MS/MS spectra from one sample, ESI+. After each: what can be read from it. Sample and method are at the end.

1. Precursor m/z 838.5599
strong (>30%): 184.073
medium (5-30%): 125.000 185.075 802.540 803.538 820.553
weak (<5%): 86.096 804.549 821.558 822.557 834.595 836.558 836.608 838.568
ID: Ion C46H81NO10P+, likely [M+H]+ of C46H80NO10P; structure open. Class: Glycerophospholipids. A better scan would help confirm this. tR 9.7 min.
Assigned peaks: 125.000: C2H6O4P+; 184.073: C5H15NO4P+

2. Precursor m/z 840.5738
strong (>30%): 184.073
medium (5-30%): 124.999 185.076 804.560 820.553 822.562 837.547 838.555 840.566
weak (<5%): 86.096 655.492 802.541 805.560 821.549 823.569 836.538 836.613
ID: Ion formula probably C44H84NNaO10P+. This ion alone may not settle the call. tR 10.1 min.
Assigned peaks: 822.562: C44H82NNaO9P+; 840.566: precursor

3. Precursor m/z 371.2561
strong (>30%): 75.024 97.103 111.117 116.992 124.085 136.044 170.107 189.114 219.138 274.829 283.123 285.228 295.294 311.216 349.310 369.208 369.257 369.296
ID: Fragments with one fitting formula: 111.117 C8H15+. tR 9.5 min.

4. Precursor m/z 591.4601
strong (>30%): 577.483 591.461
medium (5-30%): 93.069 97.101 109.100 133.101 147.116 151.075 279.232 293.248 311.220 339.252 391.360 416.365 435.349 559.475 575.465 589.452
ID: Ion formula probably C34H64NaO6+. This ion alone may not settle the call. tR 11.0 min.

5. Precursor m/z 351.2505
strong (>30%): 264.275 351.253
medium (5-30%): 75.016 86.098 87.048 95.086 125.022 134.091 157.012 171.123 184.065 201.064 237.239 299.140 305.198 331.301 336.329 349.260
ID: Fragments with one fitting formula: 171.123 C7H15N4O+, 95.086 C7H11+. tR 8.6 min.

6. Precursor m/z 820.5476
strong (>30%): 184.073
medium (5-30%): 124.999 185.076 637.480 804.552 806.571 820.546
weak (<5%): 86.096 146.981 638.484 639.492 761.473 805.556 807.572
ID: Ion formula probably C44H80NNaO9P+. Class: Glycerophospholipids. This ion alone may not settle the call. tR 11.4 min.

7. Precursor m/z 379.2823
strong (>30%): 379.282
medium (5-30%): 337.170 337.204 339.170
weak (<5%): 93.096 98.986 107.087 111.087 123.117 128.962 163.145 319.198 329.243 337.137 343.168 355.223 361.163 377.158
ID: Composition C21H40NaO4+; not identified further. This ion alone may not settle the call. tR 9.6 min.

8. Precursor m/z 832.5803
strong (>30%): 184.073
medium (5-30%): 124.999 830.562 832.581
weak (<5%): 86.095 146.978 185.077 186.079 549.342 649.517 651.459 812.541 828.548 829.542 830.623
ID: Likely the lipid PC 40:7 (C48H82NO8P, [M+H]+). A better scan would help confirm this. tR 9.5 min.
Assigned peaks: 124.999: C2H6O4P+; 184.073: C5H15NO4P+; 832.581: precursor

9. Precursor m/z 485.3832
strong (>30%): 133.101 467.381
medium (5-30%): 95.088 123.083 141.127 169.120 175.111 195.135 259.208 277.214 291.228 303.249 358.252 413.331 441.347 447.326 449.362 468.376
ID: Ion formula probably C28H53O6+. A better scan would help confirm this. tR 8.9 min.

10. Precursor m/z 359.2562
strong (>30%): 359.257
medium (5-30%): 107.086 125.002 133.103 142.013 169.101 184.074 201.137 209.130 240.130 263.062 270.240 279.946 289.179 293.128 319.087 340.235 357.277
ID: Fragments with one fitting formula: 142.013 C5H4NO4+. tR 9.2 min.

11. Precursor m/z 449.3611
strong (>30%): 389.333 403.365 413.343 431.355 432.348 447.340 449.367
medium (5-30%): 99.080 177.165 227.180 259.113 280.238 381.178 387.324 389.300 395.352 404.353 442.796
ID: Fragments with one fitting formula: 99.080 C6H11O+. tR 8.8 min.

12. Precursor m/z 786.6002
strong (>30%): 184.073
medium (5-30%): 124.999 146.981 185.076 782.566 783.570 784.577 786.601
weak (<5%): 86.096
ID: Composition C44H85NO8P+; not identified further. A better scan would help confirm this. tR 11.1 min.
Assigned peaks: 124.999: C2H6O4P+; 184.073: C5H15NO4P+; 786.601: precursor

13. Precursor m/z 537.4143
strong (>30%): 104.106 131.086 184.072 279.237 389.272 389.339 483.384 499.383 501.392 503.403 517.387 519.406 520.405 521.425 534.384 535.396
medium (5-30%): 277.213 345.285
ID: Precursor loses 2 H2O to 501.392. Fragments with one fitting formula: 131.086 C10H11+. tR 9.4 min.

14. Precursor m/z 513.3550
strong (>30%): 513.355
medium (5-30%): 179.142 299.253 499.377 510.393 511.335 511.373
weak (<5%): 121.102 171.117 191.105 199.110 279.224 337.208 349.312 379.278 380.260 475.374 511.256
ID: Ion formula probably C30H50NaO5+. A better scan would help confirm this. tR 9.6 min.

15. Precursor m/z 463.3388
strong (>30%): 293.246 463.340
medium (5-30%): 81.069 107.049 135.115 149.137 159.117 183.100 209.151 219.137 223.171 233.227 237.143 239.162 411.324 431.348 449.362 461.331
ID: Fragments with one fitting formula: 159.117 C12H15+, 107.049 C7H7O+, 81.069 C6H9+. tR 9.8 min.

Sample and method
Organism: Homo sapiens
MS platform: maXis 4G
Preparation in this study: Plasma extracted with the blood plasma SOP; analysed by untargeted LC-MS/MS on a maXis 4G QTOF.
Material: blood plasma
Clinical group: liver cirrhosis
Study: Nobel twin study blood plasma
Tags: blood, serum, twins, NAFLD, Cirrhosis
Repository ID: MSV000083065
